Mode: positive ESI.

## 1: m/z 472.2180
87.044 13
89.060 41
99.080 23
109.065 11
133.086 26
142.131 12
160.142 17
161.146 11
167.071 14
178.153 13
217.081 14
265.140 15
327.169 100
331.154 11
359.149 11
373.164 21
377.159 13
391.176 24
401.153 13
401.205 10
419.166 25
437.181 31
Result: Best ion formula, uncertain: C22H34NO10+. RT = 366 s.
Peak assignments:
  437.181 C22H29O9+
  401.205 C19H31NO8+•
  391.176 C21H27O7+
  377.159 C20H25O7+
  373.164 C21H25O6+
  359.149 C20H23O6+
  331.154 C19H23O5+
  167.071 C9H11O3+
  133.086 C6H13O3+
  109.065 C7H9O+
  99.080 C6H11O+
  89.060 C4H9O2+
  87.044 C4H7O2+

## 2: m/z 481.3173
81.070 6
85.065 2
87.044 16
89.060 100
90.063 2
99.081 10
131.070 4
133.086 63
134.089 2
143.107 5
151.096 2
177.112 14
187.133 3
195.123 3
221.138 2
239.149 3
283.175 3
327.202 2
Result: By mass alone: 143.107 C8H15O2+, 133.086 C6H13O3+, 99.081 C6H11O+, 89.060 C4H9O2+, 87.044 C4H7O2+, 81.070 C6H9+. Often a marker: 133.086 (polyethylene glycol unit), 89.060 (polyethylene glycol unit); isomers are possible. Formula candidates: C27H45O7+ 0.29. RT = 374 s

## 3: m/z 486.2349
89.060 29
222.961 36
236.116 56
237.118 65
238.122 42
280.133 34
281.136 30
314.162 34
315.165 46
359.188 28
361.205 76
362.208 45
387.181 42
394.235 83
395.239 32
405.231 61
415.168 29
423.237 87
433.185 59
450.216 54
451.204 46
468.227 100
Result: Best ion formula, uncertain: C23H36NO10+. A better scan would help confirm this. RT = 375 s

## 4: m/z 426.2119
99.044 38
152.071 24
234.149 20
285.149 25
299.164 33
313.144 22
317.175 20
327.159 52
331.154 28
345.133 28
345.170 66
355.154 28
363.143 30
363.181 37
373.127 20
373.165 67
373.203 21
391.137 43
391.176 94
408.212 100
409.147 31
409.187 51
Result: Composition C21H32NO8+; not identified further. RT = 363 s.
Peak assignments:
  409.187 C21H29O8+
  391.176 C21H27O7+
  373.165 C21H25O6+
  363.181 C20H27O6+
  363.143 C19H23O7+
  355.154 C21H23O5+
  345.170 C20H25O5+
  345.133 C19H21O6+
  331.154 C19H23O5+
  327.159 C20H23O4+
  317.175 C19H25O4+
  313.144 C19H21O4+
  299.164 C19H23O3+
  285.149 C18H21O3+
  234.149 C14H20NO2+
  152.071 C8H10NO2+
  99.044 C5H7O2+

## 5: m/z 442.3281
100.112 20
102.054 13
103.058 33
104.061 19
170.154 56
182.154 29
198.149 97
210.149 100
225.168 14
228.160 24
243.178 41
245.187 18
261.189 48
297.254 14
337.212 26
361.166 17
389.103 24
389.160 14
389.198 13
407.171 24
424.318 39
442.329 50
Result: C23H44N3O5+; most likely C23H43N3O5 as [M+H]+. No structure assigned. RT = 386 s.
Peak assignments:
  442.329 C23H44N3O5+ (precursor)
  424.318 C23H42N3O4+
  297.254 C17H33N2O2+
  245.187 C12H25N2O3+
  228.160 C12H22NO3+
  210.149 C12H20NO2+
  198.149 C11H20NO2+
  182.154 C11H20NO+
  170.154 C10H20NO+
  102.054 C4H8NO2+
  100.112 C6H14N+

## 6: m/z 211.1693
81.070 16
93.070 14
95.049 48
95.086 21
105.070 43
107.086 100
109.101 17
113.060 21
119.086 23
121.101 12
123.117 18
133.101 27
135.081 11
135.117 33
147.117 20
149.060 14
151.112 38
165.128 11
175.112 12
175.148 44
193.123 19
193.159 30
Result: Losses from the precursor: H2O to 193.159, 2 H2O to 175.148, C2H6O to 165.128. By mass alone: 165.128 C11H17O+, 151.112 C10H15O+, 135.117 C10H15+, 123.117 C9H15+, 121.101 C9H13+, 113.060 C6H9O2+, 109.101 C8H13+, 107.086 C8H11+, 95.086 C7H11+, 95.049 C6H7O+, 93.070 C7H9+, 81.070 C6H9+. RT = 385 s

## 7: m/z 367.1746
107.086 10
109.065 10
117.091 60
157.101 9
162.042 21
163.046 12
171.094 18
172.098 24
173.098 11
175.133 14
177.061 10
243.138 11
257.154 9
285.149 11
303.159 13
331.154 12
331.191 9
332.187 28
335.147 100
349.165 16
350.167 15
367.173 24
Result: Composition C19H27O7+; not identified further. A better scan would help confirm this. RT = 379 s

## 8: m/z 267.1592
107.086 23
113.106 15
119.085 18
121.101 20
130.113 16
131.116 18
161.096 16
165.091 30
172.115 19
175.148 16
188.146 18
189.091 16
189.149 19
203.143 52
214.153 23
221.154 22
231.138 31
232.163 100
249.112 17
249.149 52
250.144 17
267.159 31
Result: Losses from the precursor: H2O to 249.149, 2 H2O to 231.138, CH2O2 to 221.154, CH2O2 + H2O to 203.143. By mass alone: 121.101 C9H13+, 119.085 C9H11+, 107.086 C8H11+. RT = 366 s

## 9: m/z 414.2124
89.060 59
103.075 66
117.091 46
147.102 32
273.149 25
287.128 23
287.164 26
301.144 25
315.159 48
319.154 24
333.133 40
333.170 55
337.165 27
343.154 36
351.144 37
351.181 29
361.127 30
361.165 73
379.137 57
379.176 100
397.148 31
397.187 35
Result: Best ion formula, uncertain: C20H32NO8+. RT = 354 s.
Peak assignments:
  397.187 C20H29O8+
  379.176 C20H27O7+
  361.165 C20H25O6+
  351.181 C19H27O6+
  351.144 C18H23O7+
  343.154 C20H23O5+
  337.165 C18H25O6+
  333.170 C19H25O5+
  333.133 C18H21O6+
  319.154 C18H23O5+
  315.159 C19H23O4+
  301.144 C18H21O4+
  287.164 C18H23O3+
  287.128 C17H19O4+
  273.149 C17H21O3+
  147.102 C7H15O3+
  117.091 C6H13O2+
  103.075 C5H11O2+
  89.060 C4H9O2+

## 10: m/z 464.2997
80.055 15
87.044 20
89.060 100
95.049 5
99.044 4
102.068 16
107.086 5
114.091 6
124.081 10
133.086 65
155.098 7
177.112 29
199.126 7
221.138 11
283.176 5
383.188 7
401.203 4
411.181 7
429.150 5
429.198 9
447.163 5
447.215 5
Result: By mass alone: 133.086 C6H13O3+, 114.091 C6H12NO+, 89.060 C4H9O2+, 87.044 C4H7O2+. Often a marker: 133.086 (polyethylene glycol unit), 89.060 (polyethylene glycol unit); isomers are possible. Formula candidates: C26H42NO6+ 0.10. RT = 369 s

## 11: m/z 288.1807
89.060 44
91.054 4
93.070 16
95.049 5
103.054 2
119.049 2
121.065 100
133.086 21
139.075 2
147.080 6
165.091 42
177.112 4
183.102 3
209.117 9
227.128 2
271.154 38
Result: Likely 2-[2-[2-(2-phenoxyethoxy)ethoxy]ethoxy]ethanol, OCCOCCOCCOCCOc1ccccc1 (C14H22O5, [M+NH4]+). RT = 378 s.
Peak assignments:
  271.154 C14H23O5+
  209.117 C12H17O3+ (piece *CCOCCOCCOc1ccccc1)
  147.080 C10H11O+
  133.086 C6H13O3+ (piece *CCOCCOCCO)
  121.065 C8H9O+ (piece *CCOc1ccccc1)
  95.049 C6H7O+ (piece *Oc1ccccc1)
  93.070 C7H9+
  89.060 C4H9O2+ (piece *CCOCCO)
Possible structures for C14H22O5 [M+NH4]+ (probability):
  75% 2-[2-[2-(2-phenoxyethoxy)ethoxy]ethoxy]ethanol, OCCOCCOCCOCCOc1ccccc1
  25% none of these

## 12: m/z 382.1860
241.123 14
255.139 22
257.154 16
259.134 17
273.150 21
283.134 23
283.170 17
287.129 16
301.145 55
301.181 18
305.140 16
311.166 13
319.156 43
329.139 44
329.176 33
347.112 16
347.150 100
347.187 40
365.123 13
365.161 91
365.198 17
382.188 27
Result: C19H28NO7+; most likely C19H24O7 as [M+NH4]+. No structure assigned. RT = 349 s

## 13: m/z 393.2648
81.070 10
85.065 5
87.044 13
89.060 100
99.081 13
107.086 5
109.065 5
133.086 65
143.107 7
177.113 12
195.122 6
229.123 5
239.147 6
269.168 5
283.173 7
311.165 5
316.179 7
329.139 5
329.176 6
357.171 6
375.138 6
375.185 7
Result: Best ion formula, uncertain: C23H37O5+. RT = 357 s.
Peak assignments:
  143.107 C8H15O2+
  109.065 C7H9O+
  107.086 C8H11+
  99.081 C6H11O+
  87.044 C4H7O2+
  85.065 C5H9O+
  81.070 C6H9+

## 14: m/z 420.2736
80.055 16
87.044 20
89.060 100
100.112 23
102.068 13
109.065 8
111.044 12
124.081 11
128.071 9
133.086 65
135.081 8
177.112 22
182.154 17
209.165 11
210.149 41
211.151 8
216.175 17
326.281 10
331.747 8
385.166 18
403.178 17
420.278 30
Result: By mass alone: 135.081 C9H11O+, 133.086 C6H13O3+, 128.071 C6H10NO2+, 111.044 C6H7O2+, 109.065 C7H9O+, 100.112 C6H14N+, 89.060 C4H9O2+, 87.044 C4H7O2+. Often a marker: 133.086 (polyethylene glycol unit), 89.060 (polyethylene glycol unit); isomers are possible. Formula candidates: C24H38NO5+ 0.20. RT = 359 s

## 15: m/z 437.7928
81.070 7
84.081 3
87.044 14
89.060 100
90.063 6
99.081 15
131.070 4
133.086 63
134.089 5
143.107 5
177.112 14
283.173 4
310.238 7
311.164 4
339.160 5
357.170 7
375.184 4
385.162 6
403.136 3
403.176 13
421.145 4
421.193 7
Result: By mass alone: 133.086 C6H13O3+, 99.081 C6H11O+, 89.060 C4H9O2+, 87.044 C4H7O2+, 81.070 C6H9+. Often a marker: 133.086 (polyethylene glycol unit), 89.060 (polyethylene glycol unit); isomers are possible. RT = 363 s

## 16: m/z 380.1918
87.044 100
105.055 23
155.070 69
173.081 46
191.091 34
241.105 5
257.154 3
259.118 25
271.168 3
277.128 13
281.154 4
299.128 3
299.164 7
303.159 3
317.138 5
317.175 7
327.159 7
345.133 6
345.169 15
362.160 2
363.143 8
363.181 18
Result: Tentatively CC(O)CC(=O)OC(C)CC(=O)OC(C)CC(=O)OC(C)CC(=O)O (C16H26O9, [M+NH4]+). RT = 379 s.
Peak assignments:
  277.128 C12H21O7+
  259.118 C12H19O6+
  191.091 C8H15O5+
  173.081 C8H13O4+
  155.070 C8H11O3+
  105.055 C4H9O3+
  87.044 C4H7O2+
Possible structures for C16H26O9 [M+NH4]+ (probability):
  70% CC(O)CC(=O)OC(C)CC(=O)OC(C)CC(=O)OC(C)CC(=O)O
  30% none of these

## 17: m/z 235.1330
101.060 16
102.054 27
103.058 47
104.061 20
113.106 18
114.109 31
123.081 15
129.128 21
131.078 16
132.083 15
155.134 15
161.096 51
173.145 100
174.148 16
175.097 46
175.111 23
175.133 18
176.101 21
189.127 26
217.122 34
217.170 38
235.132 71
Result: C14H19O3+; most likely C14H18O3 as [M+H]+. No structure assigned. Some main peaks are unassigned, so the spectrum may be mixed. RT = 369 s

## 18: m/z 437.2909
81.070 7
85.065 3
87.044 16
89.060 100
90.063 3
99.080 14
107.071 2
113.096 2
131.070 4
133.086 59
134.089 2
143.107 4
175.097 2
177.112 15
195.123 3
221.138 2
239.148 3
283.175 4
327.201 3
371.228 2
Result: By mass alone: 133.086 C6H13O3+, 99.080 C6H11O+, 89.060 C4H9O2+, 87.044 C4H7O2+, 81.070 C6H9+. Often a marker: 133.086 (polyethylene glycol unit), 89.060 (polyethylene glycol unit); isomers are possible. Formula candidates: C25H41O6+ 0.37. RT = 363 s

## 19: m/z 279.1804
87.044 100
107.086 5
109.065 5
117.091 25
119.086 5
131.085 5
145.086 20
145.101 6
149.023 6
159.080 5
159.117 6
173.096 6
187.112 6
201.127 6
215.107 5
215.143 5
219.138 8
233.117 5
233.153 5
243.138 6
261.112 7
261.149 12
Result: C13H27O6+; most likely C13H26O6 as [M+H]+. No structure assigned. RT = 356 s.
Peak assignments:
  159.117 C12H15+
  145.101 C11H13+
  145.086 C7H13O3+
  131.085 C10H11+
  119.086 C9H11+
  117.091 C6H13O2+
  109.065 C7H9O+
  107.086 C8H11+
  87.044 C4H7O2+

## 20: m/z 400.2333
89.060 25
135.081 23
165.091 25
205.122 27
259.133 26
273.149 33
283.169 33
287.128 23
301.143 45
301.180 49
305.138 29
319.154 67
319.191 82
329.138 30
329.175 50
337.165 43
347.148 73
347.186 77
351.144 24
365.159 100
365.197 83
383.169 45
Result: C20H34NO7+; most likely C20H30O7 as [M+NH4]+. No structure assigned. RT = 365 s.
Peak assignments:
  365.197 C20H29O6+
  347.186 C20H27O5+
  337.165 C18H25O6+
  329.175 C20H25O4+
  319.191 C19H27O4+
  319.154 C18H23O5+
  305.138 C17H21O5+
  301.180 C19H25O3+
  301.143 C18H21O4+
  287.128 C17H19O4+
  283.169 C19H23O2+
  273.149 C17H21O3+
  205.122 C13H17O2+
  165.091 C10H13O2+
  135.081 C9H11O+
  89.060 C4H9O2+

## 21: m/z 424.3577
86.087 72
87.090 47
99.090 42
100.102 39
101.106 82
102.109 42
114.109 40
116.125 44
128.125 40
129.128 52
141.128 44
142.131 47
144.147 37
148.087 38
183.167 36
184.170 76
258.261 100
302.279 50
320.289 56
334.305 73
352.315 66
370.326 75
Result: Losses from the precursor: 3 H2O to 370.326. By mass alone: 148.087 C8H10N3+. RT = 371 s

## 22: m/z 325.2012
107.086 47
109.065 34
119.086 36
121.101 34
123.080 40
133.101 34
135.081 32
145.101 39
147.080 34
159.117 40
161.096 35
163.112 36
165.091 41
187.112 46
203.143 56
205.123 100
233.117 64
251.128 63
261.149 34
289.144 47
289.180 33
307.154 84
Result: Losses from the precursor: 2 H2O to 289.180. By mass alone: 165.091 C10H13O2+, 163.112 C11H15O+, 159.117 C12H15+, 145.101 C11H13+, 135.081 C9H11O+, 133.101 C10H13+, 123.080 C8H11O+, 121.101 C9H13+, 119.086 C9H11+, 109.065 C7H9O+, 107.086 C8H11+. RT = 349 s

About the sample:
Source given for the study: environmental samples
Mass spectrometer: Q Exactive
Study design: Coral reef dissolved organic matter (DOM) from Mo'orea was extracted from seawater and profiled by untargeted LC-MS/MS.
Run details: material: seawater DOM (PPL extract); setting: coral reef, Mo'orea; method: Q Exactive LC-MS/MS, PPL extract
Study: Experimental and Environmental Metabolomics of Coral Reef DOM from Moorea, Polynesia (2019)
